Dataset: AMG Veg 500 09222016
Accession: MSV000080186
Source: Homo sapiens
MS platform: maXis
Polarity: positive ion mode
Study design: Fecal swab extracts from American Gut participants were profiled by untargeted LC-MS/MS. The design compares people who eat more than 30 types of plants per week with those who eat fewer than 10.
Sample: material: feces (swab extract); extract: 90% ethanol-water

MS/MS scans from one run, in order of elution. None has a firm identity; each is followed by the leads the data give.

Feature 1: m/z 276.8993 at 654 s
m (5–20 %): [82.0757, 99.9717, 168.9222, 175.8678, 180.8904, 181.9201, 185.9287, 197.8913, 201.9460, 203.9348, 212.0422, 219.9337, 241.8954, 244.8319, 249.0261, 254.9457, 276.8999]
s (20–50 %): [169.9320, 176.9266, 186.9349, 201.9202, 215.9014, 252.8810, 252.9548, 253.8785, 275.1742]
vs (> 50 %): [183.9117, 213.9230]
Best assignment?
Reads as inorganic or metal-containing ion.

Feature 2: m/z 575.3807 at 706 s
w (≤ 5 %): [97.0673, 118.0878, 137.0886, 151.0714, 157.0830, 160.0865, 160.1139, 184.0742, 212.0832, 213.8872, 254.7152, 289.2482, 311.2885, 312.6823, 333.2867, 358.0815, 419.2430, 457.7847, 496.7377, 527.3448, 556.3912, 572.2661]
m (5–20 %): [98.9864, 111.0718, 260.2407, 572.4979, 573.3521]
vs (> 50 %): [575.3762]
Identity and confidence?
Low-mass fragments fit 160.1139 C11H14N+, 118.0878 C5H12NO2+.

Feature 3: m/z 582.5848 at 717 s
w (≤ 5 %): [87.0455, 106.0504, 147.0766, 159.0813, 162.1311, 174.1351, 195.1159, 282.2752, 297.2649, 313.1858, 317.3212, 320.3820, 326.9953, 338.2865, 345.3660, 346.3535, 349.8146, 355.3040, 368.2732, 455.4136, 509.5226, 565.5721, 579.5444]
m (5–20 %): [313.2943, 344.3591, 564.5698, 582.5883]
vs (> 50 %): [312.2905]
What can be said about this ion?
Tentative formulas, best first: C37H76NO3+, score 0.24.

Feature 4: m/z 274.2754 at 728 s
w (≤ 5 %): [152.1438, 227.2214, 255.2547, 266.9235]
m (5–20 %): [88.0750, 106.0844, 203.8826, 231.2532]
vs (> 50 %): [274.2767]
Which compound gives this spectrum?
Ion formula probably C16H36NO2+. This scan alone may not settle the call.

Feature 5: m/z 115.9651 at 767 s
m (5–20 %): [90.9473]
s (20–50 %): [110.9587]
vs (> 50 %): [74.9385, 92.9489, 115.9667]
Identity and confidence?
Likely nickel adduct ion: NiC2H4NO+.

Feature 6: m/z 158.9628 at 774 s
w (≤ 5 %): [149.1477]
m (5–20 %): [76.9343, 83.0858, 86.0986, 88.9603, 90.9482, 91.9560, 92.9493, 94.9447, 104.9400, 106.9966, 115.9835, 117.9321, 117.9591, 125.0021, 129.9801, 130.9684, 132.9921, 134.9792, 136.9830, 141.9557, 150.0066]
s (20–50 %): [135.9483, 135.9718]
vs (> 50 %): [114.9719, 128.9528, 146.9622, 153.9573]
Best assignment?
Reads as inorganic or metal-containing ion.
